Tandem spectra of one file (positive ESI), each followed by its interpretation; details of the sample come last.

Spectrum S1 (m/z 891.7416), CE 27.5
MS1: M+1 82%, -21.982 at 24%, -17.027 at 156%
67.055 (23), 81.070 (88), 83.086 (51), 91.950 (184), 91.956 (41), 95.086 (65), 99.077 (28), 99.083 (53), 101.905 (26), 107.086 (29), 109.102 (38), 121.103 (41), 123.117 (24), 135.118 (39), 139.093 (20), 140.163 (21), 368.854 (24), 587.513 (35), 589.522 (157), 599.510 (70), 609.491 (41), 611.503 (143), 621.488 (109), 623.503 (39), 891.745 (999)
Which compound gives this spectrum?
Fragment formulas: 621.488 C39H66NaO4+, 81.070 C6H9+. The ion is C56H100NaO6+. Likely class: Glycerolipids. Observed at 1240 s.

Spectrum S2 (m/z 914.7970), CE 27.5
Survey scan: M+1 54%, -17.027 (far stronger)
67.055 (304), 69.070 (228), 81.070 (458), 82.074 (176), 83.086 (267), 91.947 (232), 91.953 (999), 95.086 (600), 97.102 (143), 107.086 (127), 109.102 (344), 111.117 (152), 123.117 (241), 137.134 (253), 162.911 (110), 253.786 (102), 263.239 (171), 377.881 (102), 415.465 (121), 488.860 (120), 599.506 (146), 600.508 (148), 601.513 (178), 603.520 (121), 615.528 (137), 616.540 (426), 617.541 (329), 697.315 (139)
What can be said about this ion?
Ion formula probably C58H106NO6+. What was isolated is the M+2 isotope of that ion. Observed at 1232 s.

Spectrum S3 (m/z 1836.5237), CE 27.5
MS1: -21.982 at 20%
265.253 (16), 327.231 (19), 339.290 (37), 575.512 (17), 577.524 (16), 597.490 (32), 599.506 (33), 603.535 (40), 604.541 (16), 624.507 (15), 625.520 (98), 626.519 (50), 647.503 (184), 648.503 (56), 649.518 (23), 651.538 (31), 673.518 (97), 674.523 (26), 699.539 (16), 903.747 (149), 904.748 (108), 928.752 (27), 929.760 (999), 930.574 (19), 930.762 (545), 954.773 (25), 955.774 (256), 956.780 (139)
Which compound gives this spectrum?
Ion formula probably C118H204NaO12+. This ion alone may not settle the call. Much of the strong signal is not assigned to this ion. Observed at 1237 s.

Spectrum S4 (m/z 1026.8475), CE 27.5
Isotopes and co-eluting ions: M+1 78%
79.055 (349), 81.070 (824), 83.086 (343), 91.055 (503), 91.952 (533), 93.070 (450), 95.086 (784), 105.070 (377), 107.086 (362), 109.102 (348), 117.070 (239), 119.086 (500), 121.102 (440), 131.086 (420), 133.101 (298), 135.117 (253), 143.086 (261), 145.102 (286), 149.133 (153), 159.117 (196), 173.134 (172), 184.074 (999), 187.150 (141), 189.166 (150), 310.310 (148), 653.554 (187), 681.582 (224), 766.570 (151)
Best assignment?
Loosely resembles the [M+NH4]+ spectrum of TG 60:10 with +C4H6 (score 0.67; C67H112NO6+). By mass alone: 119.086 C9H11+, 95.086 C7H11+, 93.070 C7H9+, 91.055 C7H7+, 81.070 C6H9+. Commonly read as 91.055 (benzyl or tropylium), though other structures fit. Observed at 1235 s.

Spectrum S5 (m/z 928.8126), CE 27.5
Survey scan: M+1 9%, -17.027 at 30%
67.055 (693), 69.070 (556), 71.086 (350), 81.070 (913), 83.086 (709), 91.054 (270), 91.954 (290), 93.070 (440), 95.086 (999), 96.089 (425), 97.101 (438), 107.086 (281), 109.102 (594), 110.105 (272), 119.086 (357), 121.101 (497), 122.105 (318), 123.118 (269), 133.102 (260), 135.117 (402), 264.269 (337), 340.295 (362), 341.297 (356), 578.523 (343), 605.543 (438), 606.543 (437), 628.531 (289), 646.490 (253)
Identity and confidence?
Ion formula probably C59H108NO6+. What was isolated is the M+2 isotope of that ion. Observed at 1237 s.

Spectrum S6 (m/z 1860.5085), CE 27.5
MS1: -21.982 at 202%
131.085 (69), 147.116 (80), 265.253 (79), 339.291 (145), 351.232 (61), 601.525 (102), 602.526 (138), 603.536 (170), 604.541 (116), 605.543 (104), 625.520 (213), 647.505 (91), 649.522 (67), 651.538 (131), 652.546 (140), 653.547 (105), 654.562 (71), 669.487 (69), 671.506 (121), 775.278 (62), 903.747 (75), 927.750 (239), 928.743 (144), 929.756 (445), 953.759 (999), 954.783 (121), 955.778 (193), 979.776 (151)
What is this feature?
Ion formula probably C120H204NaO12+. This ion alone may not settle the call. Much of the strong signal is not assigned to this ion. Observed at 1235 s.

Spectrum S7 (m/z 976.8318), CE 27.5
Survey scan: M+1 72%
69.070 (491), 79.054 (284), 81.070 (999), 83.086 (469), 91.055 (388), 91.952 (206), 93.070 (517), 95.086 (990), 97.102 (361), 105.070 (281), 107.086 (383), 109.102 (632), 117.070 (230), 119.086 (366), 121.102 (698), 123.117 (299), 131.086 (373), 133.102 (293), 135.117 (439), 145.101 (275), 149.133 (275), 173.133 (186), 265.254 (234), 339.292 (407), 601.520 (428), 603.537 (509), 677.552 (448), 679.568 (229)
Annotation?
Ion formula probably C63H108NO6+. Observed at 1240 s.

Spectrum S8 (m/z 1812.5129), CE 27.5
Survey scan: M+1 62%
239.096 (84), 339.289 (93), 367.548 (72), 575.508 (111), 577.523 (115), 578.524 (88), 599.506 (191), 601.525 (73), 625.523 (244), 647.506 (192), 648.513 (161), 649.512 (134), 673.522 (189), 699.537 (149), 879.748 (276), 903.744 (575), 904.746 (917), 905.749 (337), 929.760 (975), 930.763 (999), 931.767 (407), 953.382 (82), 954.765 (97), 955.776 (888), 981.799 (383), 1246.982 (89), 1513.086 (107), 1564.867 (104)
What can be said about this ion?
Ion formula probably C116H204NaO12+. This ion alone may not settle the call. Much of the strong signal is not assigned to this ion. Observed at 1240 s.

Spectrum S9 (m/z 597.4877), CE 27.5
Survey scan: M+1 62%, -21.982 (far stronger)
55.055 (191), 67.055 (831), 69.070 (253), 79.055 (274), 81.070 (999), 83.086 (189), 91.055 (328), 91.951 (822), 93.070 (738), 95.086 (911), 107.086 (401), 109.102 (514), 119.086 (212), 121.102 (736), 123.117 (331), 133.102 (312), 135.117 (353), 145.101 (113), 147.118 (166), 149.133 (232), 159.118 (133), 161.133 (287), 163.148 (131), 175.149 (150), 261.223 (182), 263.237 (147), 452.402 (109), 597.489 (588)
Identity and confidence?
By mass alone: 121.102 C9H13+, 95.086 C7H11+, 93.070 C7H9+, 81.070 C6H9+, 67.055 C5H7+. Observed at 1232 s.

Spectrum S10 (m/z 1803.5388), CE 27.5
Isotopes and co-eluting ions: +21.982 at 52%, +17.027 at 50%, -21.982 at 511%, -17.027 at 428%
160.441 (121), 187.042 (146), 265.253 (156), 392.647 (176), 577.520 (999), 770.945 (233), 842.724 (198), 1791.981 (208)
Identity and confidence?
Ion formula probably C116H204NO12+. This ion alone may not settle the call. Much of the strong signal is not assigned to this ion. Observed at 1237 s.

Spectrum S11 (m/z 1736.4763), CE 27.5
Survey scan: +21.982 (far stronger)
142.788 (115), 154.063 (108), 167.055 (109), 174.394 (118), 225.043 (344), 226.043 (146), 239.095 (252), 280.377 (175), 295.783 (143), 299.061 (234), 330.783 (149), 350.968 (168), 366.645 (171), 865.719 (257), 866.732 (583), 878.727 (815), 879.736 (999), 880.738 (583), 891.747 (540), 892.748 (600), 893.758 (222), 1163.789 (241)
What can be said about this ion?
Ion formula probably C110H200NaO12+. This ion alone may not settle the call. Much of the strong signal is not assigned to this ion. Observed at 1232 s.

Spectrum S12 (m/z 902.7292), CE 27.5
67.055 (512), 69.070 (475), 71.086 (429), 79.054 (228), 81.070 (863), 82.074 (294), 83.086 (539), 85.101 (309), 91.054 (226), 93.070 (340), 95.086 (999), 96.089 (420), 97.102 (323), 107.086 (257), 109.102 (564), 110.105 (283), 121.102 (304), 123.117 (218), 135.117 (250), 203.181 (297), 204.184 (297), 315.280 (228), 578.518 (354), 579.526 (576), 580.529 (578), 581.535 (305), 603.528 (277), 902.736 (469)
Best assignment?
By mass alone: 109.102 C8H13+, 95.086 C7H11+, 83.086 C6H11+, 81.070 C6H9+, 67.055 C5H7+. The spectrum may be mixed. Observed at 1235 s.

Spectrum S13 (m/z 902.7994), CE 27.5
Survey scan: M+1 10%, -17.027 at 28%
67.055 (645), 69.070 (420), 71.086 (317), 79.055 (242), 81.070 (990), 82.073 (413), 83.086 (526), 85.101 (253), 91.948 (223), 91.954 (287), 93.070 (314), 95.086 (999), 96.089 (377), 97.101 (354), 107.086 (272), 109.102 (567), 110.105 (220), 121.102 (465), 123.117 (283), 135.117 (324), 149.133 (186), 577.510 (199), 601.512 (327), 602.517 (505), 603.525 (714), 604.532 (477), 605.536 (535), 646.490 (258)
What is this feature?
By mass alone: 109.102 C8H13+, 95.086 C7H11+, 83.086 C6H11+, 81.070 C6H9+, 67.055 C5H7+. Observed at 1231 s.

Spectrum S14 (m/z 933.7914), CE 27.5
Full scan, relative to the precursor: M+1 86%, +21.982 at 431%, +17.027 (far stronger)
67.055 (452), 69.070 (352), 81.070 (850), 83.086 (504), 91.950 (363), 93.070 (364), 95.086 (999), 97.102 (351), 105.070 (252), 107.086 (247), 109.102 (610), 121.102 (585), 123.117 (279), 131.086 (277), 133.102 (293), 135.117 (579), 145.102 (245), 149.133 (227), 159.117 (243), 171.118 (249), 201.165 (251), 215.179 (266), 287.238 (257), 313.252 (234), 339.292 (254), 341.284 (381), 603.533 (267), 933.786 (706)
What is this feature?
Ion formula probably C61H105O6+. Observed at 1240 s.

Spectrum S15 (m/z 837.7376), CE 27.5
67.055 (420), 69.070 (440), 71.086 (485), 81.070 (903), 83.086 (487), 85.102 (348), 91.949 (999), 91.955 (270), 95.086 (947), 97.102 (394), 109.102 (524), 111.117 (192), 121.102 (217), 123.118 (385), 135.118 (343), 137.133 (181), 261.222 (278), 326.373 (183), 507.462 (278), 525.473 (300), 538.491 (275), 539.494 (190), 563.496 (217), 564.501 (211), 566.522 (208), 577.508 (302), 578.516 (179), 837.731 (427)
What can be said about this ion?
By mass alone: 109.102 C8H13+, 95.086 C7H11+, 83.086 C6H11+, 81.070 C6H9+, 71.086 C5H11+. Observed at 1230 s.

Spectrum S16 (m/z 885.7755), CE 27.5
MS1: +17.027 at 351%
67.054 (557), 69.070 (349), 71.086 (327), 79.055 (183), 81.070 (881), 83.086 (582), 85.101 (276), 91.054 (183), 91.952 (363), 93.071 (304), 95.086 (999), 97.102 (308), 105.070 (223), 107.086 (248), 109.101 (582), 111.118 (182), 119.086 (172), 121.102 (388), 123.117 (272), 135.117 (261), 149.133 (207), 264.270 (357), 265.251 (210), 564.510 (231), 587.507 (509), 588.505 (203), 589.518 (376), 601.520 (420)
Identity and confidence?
The ion is C56H102NO6+. Likely class: Glycerolipids. What was isolated is the M+1 isotope of that ion. Observed at 1232 s.

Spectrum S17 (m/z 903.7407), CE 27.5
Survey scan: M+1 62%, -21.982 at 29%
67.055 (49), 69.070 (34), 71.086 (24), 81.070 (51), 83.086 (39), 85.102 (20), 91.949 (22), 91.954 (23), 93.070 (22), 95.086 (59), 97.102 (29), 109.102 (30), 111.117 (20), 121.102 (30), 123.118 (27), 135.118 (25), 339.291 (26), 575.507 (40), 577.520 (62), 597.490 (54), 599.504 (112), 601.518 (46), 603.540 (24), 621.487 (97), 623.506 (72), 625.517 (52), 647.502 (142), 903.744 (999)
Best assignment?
Ion formula probably C57H100NaO6+. Observed at 1234 s.

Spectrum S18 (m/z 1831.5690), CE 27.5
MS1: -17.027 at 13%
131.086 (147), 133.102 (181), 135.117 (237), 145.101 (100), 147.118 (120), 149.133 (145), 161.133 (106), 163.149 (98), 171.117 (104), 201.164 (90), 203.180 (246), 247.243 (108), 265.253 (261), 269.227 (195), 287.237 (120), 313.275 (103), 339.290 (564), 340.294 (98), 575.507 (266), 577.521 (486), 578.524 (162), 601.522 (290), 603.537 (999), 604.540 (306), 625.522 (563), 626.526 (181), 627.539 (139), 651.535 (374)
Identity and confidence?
The ion is C118H208NO12+. This ion alone may not settle the call. Much of the strong signal is not assigned to this ion. Observed at 1237 s.

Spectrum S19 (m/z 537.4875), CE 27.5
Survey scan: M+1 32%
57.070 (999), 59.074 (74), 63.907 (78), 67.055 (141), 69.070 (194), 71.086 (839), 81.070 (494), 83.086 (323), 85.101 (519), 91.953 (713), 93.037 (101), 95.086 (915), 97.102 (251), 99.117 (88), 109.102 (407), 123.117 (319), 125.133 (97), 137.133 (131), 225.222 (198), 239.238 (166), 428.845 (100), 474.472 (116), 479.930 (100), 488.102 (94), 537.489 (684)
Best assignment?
Ion formula probably C34H65O4+. Observed at 1235 s.

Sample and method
Sample origin: Mus musculus
Acquired on: Thermo Q Exactive Orbitrap
Study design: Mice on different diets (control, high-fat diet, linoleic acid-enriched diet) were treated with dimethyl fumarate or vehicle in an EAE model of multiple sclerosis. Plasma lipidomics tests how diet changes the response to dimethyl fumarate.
Medium: control diet
Treatment: vehicle
Material: blood plasma
This injection: diet: ctrl; sample source: Plasma
Dataset: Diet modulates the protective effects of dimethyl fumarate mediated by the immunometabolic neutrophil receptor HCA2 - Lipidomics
